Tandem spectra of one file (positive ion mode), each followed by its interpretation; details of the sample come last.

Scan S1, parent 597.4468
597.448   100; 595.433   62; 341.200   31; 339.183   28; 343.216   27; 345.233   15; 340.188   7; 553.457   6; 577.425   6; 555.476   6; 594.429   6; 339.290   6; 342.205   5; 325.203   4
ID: Losses from the precursor: CO2 to 553.457. Tentative formulas, best first: C33H61N2O7+ (score 0.24, explains 39%). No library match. RT = 593 s

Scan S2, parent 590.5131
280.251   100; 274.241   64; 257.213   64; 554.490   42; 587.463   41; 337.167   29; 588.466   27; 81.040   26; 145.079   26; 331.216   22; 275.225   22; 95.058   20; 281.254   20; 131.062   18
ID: Losses from the precursor: 2 H2O to 554.490. Formula: undetermined. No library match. RT = 602 s

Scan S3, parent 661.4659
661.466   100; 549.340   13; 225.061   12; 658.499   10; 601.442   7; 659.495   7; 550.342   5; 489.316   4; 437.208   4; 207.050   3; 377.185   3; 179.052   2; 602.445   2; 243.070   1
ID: Losses from the precursor: C2H4O2 to 601.442. Peaks explained: 601.442 C35H62NaO6+, 549.340 C29H50NaO8+, 225.061 C7H13O8+, 207.050 C7H11O7+. Best ion formula, uncertain: C37H66NaO8+. RT = 610 s

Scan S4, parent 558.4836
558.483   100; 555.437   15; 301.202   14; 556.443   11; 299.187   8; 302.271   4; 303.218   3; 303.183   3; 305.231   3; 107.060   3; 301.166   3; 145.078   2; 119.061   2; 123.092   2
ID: By mass alone: 123.092 C7H11N2+. Formula: undetermined. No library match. RT = 615 s

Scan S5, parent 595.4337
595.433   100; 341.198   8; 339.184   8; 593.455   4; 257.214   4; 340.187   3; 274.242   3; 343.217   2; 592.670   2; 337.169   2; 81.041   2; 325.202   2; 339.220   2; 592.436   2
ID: Formula: undetermined. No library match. RT = 617 s

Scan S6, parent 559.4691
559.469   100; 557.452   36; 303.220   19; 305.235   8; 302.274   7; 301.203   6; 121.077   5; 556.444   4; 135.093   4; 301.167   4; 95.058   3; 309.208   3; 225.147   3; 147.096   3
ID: Tentative formulas, best first: C31H63N2O6+ (score 0.13, explains 47%). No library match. RT = 618 s

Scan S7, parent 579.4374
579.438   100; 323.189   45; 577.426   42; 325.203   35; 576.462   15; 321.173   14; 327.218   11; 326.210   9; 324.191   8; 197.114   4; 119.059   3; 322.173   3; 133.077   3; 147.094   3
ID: Formula: undetermined. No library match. RT = 618 s

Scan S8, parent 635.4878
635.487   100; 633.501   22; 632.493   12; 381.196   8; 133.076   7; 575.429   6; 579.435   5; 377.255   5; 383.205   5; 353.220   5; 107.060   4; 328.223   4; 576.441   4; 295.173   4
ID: Formula: undetermined. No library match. RT = 621 s

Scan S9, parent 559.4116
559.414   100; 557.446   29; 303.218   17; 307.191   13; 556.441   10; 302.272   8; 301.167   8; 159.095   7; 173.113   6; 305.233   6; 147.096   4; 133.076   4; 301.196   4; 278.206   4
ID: Formula: undetermined. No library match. RT = 623 s

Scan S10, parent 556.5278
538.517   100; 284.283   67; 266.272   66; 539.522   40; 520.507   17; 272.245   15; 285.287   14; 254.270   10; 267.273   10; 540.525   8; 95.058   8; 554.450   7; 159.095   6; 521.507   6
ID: Losses from the precursor: H2O to 538.517, 2 H2O to 520.507. Formula: undetermined. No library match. RT = 627 s

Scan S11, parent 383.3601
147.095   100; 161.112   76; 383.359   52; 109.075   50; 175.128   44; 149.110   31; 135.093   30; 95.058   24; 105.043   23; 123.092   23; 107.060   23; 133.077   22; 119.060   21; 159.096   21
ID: By mass alone: 123.092 C7H11N2+, 119.060 C7H7N2+. Formula: undetermined. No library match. RT = 628 s

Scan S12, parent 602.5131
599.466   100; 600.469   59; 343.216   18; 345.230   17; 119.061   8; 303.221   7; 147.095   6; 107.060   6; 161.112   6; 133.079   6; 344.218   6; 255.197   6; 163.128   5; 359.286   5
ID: By mass alone: 119.061 C7H7N2+, 107.060 C6H7N2+. Formula: undetermined. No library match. RT = 634 s

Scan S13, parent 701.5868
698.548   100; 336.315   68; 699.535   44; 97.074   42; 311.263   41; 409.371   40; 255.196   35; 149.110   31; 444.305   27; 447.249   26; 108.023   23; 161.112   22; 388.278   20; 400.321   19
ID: Formula: undetermined. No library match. RT = 645 s

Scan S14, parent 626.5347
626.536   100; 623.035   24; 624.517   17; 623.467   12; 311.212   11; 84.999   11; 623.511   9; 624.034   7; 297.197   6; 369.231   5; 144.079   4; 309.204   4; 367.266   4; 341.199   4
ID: Formula: undetermined. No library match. RT = 650 s

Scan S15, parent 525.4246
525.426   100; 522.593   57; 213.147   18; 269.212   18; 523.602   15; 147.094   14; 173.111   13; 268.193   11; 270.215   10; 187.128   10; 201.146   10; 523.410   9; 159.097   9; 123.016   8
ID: Formula: undetermined. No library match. RT = 655 s

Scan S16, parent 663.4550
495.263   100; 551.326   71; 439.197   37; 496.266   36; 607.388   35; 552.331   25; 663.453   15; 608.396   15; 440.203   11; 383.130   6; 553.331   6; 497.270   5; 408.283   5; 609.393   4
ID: Composition C42H64O4P+; not identified further. This scan alone may not settle the call. RT = 663 s

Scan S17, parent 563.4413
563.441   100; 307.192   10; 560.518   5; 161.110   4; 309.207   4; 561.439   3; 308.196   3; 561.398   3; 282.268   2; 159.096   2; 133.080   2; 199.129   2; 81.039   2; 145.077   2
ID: Formula: undetermined. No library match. RT = 663 s

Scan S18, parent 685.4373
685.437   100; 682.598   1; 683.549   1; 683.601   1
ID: Composition C42H63NaO4P+; not identified further. Another ion of the same compound would help confirm this. RT = 663 s

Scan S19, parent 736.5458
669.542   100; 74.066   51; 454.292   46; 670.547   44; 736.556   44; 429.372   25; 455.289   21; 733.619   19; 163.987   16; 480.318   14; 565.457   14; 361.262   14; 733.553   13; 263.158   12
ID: Formula: undetermined. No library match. RT = 664 s

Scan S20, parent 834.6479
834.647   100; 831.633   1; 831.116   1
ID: Best ion formula, uncertain: C47H89NNaO9+. Another ion of the same compound would help confirm this. RT = 668 s

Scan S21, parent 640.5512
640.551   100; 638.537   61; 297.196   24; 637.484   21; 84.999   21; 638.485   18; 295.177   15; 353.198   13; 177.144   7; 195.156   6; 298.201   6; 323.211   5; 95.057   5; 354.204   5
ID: Formula: undetermined. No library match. RT = 671 s

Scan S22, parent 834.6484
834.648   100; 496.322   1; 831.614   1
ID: Best ion formula, uncertain: C47H89NNaO9+. Another ion of the same compound would help confirm this. RT = 671 s

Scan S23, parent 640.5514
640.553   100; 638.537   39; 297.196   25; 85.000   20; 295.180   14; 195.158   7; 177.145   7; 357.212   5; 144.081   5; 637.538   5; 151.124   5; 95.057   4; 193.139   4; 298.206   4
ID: By mass alone: 144.081 C10H10N+. Formula: undetermined. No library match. RT = 705 s

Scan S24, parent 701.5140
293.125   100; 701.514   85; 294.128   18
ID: Tentative formulas, best first: C38H73N2O7S+ (score 0.37, explains 92%). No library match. RT = 723 s

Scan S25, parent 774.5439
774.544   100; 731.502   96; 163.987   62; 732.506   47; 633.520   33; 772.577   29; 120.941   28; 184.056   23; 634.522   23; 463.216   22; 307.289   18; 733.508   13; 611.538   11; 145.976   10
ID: Best ion formula, uncertain: C43H78NNaO7P+. Another ion of the same compound would help confirm this. RT = 728 s

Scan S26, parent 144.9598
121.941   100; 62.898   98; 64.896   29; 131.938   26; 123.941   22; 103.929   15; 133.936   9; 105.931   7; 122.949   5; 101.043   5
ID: Reads as inorganic or metal-containing ion. Confidence 0.80. RT = 729 s

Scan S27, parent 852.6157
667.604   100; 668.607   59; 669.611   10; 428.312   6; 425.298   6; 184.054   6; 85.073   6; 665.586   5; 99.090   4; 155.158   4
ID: Best ion formula, uncertain: C48H87NO9P+. Confidence 0.52. RT = 731 s

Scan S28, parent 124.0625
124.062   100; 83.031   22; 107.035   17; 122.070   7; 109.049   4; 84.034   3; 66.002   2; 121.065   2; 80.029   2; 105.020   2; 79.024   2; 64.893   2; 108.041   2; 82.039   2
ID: Losses from the precursor: NH3 to 107.035. By mass alone: 107.035 C4H3N4+. Formula: undetermined. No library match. RT = 732 s

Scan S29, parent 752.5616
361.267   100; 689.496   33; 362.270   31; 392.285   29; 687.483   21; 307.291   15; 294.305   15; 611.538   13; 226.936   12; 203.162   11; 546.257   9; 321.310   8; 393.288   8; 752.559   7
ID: Composition C43H79NO7P+; not identified further. This scan alone may not settle the call. RT = 732 s

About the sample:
Organism: Sarcophyton glaucum
MS platform: maXis
Sample metadata: method: C18 reverse phase, ESI positive, maXis; extract: dichloromethane-methanol (1:1); strain: S. glaucum clade F; material: soft coral crude extract; setting: Peleliu; latitude and longitude as deposited: 6.98 N, 134.22 E
Project: Sarcophyton coral samples from Palau
